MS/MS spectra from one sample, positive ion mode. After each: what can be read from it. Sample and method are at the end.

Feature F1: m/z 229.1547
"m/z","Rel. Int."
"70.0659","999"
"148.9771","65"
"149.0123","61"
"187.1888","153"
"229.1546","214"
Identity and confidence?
Ion C11H21N2O3+, likely [M+H]+ of C11H20N2O3; structure open. RT 4.3 min.
Chance of each structure for C11H20N2O3 [M+H]+: Pro-ile, CCC(C)C(NC(=O)C1CCCN1)C(=O)O (0.11) | not listed (0.89)
Annotated peaks: m/z 70.0659 C4H8N+ loss of C7H13NO3 | m/z 229.1546 precursor

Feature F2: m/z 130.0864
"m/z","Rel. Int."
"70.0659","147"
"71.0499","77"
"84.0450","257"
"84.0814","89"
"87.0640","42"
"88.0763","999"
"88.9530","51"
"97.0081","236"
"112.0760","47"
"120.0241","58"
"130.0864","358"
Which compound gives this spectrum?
Ion C6H12NO2+, likely [M+H]+ of C6H11NO2; structure open. RT 4.2 min.
Annotated peaks: m/z 70.0659 C4H8N+ loss of C2H4O2 | m/z 71.0499 C4H7O+ loss of C2H5NO | m/z 84.0450 C4H6NO+ loss of C2H6O | m/z 84.0814 C5H10N+ loss of CH2O2 | m/z 88.0763 C4H10NO+ loss of C2H2O | m/z 112.0760 C6H10NO+ loss of H2O | m/z 130.0864 precursor

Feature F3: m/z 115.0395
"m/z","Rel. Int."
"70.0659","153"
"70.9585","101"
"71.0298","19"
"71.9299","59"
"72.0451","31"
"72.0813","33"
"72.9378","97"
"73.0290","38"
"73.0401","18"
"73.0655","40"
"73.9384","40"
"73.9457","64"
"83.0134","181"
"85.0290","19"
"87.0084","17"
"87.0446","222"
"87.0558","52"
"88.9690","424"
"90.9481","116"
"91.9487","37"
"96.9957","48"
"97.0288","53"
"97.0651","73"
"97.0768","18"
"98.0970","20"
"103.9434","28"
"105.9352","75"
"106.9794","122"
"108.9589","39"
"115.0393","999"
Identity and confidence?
Precursor loses H2O to 97.0288, CO to 87.0446, CH4O to 83.0134. Low-mass fragments fit 97.0288 C5H5O2+, 87.0446 C4H7O2+, 83.0134 C4H3O2+, 73.0290 C3H5O2+. RT 4.3 min.

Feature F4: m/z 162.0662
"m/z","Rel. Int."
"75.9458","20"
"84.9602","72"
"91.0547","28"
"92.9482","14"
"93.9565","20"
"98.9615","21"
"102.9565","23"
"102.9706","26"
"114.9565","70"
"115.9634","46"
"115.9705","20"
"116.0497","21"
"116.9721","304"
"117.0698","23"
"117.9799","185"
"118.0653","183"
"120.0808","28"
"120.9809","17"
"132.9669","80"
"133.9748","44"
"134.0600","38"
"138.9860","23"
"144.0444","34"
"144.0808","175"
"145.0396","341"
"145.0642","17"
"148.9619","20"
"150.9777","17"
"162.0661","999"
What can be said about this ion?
Ion C8H8N3O+, likely [M+H]+ of C8H7N3O; structure open. RT 4.6 min.

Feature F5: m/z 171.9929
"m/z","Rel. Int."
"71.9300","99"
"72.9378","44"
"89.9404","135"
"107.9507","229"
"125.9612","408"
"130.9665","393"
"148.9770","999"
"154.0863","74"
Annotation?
Reads as inorganic or metal-containing ion. RT 4.6 min.

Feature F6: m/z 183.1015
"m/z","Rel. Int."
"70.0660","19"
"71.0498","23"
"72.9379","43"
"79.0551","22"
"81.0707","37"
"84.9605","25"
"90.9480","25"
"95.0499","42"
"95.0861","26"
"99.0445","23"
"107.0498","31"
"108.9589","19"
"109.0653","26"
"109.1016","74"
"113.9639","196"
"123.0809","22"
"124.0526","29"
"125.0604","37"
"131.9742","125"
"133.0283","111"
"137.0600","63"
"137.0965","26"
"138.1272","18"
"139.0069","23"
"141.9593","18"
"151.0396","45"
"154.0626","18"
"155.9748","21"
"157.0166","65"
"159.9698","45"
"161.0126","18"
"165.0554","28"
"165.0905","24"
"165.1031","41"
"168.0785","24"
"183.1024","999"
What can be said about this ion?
Ion formula C10H15O3+; adduct and structure open. RT 4.5 min.

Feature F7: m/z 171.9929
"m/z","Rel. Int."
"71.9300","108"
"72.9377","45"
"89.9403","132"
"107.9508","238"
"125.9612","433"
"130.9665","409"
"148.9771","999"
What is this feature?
Reads as inorganic or metal-containing ion. RT 4.1 min.

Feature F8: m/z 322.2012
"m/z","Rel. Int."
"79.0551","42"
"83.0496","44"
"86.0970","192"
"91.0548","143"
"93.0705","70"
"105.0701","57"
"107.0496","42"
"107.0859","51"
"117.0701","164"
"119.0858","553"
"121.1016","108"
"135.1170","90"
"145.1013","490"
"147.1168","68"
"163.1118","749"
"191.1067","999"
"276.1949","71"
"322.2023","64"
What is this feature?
Tentatively CFA-L-isoleucine, CCC1C=C(C(=O)NC(C(=O)O)C(C)CC)C2CCC(=O)C2C1 or a related isomer (C18H27NO4, [M+H]+). RT 4.4 min.
Chance of each structure for C18H27NO4 [M+H]+: CFA-L-isoleucine, CCC1C=C(C(=O)NC(C(=O)O)C(C)CC)C2CCC(=O)C2C1 (0.54) | not listed (0.46)
Annotated peaks: m/z 79.0551 C6H7+ | m/z 83.0496 C5H7O+ | m/z 86.0970 C5H12N+ | m/z 91.0548 C7H7+ | m/z 93.0705 C7H9+ | m/z 105.0701 C8H9+ | m/z 107.0496 C7H7O+ | m/z 107.0859 C8H11+ | m/z 117.0701 C9H9+ | m/z 119.0858 C9H11+ | m/z 121.1016 C9H13+ | m/z 135.1170 C10H15+ loss of C8H13NO4 | m/z 145.1013 C11H13+ loss of C7H15NO4 | m/z 147.1168 C11H15+ loss of C7H13NO4 | m/z 163.1118 C11H15O+ loss of C7H13NO3 | m/z 191.1067 C12H15O2+ loss of C6H13NO2 | m/z 322.2023 precursor

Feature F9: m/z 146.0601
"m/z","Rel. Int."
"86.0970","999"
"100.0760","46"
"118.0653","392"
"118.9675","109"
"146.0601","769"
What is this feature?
Ion formula C9H8NO+; adduct and structure open. RT 4.5 min.

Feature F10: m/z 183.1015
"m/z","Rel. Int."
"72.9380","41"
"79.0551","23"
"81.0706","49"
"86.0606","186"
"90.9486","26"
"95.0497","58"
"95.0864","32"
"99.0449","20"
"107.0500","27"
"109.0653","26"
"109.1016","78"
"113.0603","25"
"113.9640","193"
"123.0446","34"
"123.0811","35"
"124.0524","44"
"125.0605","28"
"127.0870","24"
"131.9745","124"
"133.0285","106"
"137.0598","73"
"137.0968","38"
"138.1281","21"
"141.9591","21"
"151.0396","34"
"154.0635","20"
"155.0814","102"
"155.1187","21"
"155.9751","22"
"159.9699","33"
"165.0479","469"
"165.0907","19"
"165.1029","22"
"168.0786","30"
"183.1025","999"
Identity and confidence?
Ion formula C10H15O3+; adduct and structure open. Some main peaks are unassigned, so the spectrum may be mixed. RT 4.1 min.

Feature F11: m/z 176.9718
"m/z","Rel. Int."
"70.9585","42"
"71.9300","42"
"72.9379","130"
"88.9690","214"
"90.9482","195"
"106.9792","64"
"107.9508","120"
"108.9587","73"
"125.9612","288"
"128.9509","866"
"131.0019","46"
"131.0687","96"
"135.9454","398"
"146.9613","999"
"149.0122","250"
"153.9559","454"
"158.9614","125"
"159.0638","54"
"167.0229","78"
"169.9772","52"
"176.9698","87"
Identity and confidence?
Reads as inorganic or metal-containing ion. RT 4.5 min.

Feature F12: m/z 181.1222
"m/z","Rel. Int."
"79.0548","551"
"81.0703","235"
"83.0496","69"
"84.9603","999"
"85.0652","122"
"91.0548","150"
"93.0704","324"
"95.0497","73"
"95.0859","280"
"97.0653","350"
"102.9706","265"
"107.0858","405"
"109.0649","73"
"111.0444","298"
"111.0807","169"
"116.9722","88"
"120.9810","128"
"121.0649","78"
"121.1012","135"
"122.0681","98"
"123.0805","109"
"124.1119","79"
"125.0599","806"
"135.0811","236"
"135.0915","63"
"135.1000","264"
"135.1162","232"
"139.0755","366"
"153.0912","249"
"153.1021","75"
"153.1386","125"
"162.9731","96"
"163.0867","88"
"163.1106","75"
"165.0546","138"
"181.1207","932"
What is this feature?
Ion formula C11H17O2+; adduct and structure open. RT 4.5 min.
Annotated peaks: m/z 79.0548 C6H7+ loss of C5H10O2 | m/z 81.0703 C6H9+ loss of C5H8O2 | m/z 83.0496 C5H7O+ loss of C6H10O | m/z 85.0652 C5H9O+ loss of C6H8O | m/z 91.0548 C7H7+ loss of C4H10O2 | m/z 93.0704 C7H9+ loss of C4H8O2 | m/z 95.0497 C6H7O+ loss of C5H10O | m/z 95.0859 C7H11+ loss of C4H6O2 | m/z 97.0653 C6H9O+ loss of C5H8O | m/z 107.0858 C8H11+ loss of C3H6O2 | m/z 109.0649 C7H9O+ loss of C4H8O | m/z 111.0444 C6H7O2+ loss of C5H10 | m/z 111.0807 C7H11O+ loss of C4H6O | m/z 121.0649 C8H9O+ loss of C3H8O | m/z 121.1012 C9H13+ loss of C2H4O2 | m/z 123.0805 C8H11O+ loss of C3H6O | m/z 125.0599 C7H9O2+ loss of C4H8 | m/z 135.0811 C9H11O+ loss of C2H6O | m/z 135.1162 C10H15+ loss of CH2O2 | m/z 139.0755 C8H11O2+ loss of C3H6 | m/z 153.0912 C9H13O2+ loss of C2H4 | m/z 181.1207 precursor

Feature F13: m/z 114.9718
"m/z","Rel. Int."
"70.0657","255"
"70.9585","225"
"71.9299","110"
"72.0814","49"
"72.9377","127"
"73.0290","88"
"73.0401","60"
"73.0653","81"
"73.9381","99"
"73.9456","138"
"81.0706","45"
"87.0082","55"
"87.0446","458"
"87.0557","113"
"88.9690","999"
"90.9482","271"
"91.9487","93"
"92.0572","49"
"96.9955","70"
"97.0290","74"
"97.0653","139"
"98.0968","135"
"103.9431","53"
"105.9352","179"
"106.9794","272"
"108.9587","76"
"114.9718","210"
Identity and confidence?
Unknown. RT 4.2 min.

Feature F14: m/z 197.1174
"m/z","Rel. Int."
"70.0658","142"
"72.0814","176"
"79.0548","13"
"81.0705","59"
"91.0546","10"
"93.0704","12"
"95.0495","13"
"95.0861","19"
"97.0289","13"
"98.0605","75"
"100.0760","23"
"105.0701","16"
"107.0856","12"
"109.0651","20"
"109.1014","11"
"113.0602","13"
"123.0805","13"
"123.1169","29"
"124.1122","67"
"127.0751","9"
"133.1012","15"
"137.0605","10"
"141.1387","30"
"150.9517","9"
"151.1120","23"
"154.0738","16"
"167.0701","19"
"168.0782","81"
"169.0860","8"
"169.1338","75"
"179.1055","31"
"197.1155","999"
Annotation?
Precursor loses CH2O2 to 151.1120, C2H2O3 to 123.1169. Low-mass fragments fit 151.1120 C10H15O+, 133.1012 C10H13+, 124.1122 C8H14N+, 123.1169 C9H15+, 123.0805 C8H11O+, 113.0602 C6H9O2+, 109.1014 C8H13+, 109.0651 C7H9O+, 107.0856 C8H11+, 105.0701 C8H9+, 97.0289 C5H5O2+, 95.0861 C7H11+, 95.0495 C6H7O+, 93.0704 C7H9+, 91.0546 C7H7+, 81.0705 C6H9+, 79.0548 C6H7+. RT 4.5 min.

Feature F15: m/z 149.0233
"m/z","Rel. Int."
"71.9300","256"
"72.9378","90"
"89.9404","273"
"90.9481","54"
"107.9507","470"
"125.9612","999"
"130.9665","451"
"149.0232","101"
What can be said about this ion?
Reads as inorganic or metal-containing ion. RT 4.1 min.

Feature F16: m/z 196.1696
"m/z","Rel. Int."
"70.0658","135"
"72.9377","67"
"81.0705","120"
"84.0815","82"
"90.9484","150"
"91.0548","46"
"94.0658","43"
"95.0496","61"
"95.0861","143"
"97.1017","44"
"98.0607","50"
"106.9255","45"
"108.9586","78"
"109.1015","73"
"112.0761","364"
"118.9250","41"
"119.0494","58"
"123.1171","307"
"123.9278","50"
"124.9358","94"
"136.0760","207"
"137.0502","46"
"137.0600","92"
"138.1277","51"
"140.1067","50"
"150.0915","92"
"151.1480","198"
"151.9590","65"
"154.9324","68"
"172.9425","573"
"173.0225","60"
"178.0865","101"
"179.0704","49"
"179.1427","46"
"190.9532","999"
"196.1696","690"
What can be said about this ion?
Tentative composition C12H22NO+. RT 4.4 min.

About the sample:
Acquired on: Q Exactive
This injection: run type: medium control; extract: ethyl acetate; medium: OBA agar
Dataset: Streptomyces scabiei 87.22 MYMm/YMSm/OBA positive and negative ionization mode
